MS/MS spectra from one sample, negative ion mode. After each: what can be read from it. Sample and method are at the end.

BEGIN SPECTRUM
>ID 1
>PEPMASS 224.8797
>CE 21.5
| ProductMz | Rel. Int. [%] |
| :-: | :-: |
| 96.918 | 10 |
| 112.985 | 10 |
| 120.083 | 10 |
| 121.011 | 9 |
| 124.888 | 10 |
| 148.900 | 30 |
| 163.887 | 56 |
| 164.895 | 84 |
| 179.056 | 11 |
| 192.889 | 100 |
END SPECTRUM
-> Likely inorganic or metal-containing ion. (p = 0.80). It comes off at 22.1 min.

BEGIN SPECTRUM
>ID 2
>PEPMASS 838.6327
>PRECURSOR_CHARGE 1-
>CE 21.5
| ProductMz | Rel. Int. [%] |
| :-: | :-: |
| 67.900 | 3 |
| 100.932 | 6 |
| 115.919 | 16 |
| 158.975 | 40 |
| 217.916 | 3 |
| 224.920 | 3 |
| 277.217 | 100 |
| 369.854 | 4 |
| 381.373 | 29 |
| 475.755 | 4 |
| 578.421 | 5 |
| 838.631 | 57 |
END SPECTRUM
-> Best ion formula, uncertain: C48H89NO8P-. (p = 0.81). It comes off at 22.2 min.
Peaks:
  277.217 C18H29O2-
  381.373 C25H49O2-
  838.631 C48H89NO8P- (precursor)

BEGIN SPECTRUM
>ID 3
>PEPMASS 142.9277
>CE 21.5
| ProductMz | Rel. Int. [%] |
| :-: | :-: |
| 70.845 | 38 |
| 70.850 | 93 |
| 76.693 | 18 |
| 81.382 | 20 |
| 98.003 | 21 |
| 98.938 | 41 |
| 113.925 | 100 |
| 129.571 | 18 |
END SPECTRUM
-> Likely inorganic or metal-containing ion. A better scan would help confirm this. (p = 0.78). It comes off at 22.1 min.

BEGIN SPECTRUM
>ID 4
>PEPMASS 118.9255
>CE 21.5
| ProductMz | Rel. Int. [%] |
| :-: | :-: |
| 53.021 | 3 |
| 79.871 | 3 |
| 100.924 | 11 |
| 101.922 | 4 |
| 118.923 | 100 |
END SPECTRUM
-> Likely inorganic or metal-containing ion. (p = 0.80) The spectrum may be mixed. It comes off at 22.1 min.

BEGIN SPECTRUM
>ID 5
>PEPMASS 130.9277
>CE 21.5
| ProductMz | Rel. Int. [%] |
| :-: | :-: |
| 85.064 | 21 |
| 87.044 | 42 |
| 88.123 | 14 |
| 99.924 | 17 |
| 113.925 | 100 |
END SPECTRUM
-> Likely inorganic or metal-containing ion. (p = 0.80) The spectrum may be mixed. It comes off at 22.1 min.

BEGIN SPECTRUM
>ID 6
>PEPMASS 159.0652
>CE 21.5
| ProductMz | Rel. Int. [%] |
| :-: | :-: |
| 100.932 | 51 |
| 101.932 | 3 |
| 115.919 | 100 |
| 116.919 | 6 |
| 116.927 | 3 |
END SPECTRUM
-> Likely inorganic or metal-containing ion. (p = 0.80) The spectrum may be mixed. It comes off at 22.2 min.

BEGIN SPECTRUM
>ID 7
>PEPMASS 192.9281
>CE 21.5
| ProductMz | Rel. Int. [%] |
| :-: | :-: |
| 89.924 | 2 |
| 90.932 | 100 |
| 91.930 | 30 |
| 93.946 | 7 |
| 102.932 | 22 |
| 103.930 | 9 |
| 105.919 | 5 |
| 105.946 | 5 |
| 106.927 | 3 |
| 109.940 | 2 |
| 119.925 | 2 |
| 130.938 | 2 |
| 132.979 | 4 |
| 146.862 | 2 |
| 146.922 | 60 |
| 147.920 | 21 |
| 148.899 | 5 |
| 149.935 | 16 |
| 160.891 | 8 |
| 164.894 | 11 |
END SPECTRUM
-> Likely inorganic or metal-containing ion. (p = 0.80). It comes off at 22.2 min.

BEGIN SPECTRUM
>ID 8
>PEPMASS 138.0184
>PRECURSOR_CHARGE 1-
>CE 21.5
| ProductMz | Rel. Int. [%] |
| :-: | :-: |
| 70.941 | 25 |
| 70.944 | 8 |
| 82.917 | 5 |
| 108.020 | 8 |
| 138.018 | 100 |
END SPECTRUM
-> Likely inorganic or metal-containing ion. A better scan would help confirm this. (p = 0.78). It comes off at 22.1 min.

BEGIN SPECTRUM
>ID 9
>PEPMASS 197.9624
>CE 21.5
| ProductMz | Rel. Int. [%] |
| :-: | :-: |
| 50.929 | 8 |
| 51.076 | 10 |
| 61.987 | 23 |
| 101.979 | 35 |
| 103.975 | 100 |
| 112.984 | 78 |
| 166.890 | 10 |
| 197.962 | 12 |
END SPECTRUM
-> Likely inorganic or metal-containing ion. (p = 0.80). It comes off at 22.2 min.

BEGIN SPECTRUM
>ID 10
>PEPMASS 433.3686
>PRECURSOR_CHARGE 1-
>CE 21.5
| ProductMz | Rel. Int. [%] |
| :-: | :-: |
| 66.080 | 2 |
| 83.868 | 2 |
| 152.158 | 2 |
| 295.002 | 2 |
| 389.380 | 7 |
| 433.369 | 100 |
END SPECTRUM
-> Ion formula C28H49O3-; adduct and structure open. It comes off at 22.1 min.

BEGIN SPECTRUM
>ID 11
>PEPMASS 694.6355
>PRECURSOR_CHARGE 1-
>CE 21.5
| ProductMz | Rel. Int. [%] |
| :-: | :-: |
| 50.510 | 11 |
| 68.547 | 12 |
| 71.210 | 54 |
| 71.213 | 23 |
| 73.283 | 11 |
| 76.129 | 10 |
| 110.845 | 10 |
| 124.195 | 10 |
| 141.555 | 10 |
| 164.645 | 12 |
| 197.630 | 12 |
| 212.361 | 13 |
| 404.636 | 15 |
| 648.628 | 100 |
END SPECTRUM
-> Ion formula C43H84NO5-; adduct and structure open. A better scan would help confirm this. Some main peaks are unassigned, so the spectrum may be mixed. It comes off at 22.1 min.

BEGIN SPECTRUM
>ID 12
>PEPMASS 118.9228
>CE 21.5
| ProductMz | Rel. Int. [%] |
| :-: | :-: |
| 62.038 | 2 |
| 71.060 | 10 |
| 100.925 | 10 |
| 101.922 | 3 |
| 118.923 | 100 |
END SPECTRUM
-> Likely inorganic or metal-containing ion. A better scan would help confirm this. (p = 0.78) The spectrum may be mixed. It comes off at 22.2 min.

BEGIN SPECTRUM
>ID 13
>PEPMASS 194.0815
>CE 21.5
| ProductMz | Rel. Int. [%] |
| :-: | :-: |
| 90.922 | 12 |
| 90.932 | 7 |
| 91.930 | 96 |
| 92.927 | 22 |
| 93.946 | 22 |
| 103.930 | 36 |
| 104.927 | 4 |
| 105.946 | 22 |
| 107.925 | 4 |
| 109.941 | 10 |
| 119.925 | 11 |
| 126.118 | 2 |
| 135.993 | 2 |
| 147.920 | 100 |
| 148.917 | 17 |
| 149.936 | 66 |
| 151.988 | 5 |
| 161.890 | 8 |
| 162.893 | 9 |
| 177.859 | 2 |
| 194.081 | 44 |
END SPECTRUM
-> Likely inorganic or metal-containing ion. (p = 0.80) The spectrum may be mixed. It comes off at 22.2 min.

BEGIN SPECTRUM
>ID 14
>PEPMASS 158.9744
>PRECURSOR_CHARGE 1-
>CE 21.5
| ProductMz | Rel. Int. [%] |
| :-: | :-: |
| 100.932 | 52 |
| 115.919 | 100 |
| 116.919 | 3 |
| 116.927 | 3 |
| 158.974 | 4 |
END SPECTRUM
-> Likely inorganic or metal-containing ion. (p = 0.80). It comes off at 22.1 min.

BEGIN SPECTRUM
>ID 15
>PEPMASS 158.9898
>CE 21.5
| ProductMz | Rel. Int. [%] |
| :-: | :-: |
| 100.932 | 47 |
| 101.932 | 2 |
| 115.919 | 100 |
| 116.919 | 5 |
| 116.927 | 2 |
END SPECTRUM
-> Likely inorganic or metal-containing ion. (p = 0.80) The spectrum may be mixed. It comes off at 22.2 min.

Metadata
Sample origin: Solanum lycopersicum
MS platform: Thermo Q Exactive Plus Orbitrap
Material: roots
Method: C30 reversed phase, negative mode
Extract: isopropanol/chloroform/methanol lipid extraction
Strain: Moneymaker
Treatment: control (no waterlogging)
Sample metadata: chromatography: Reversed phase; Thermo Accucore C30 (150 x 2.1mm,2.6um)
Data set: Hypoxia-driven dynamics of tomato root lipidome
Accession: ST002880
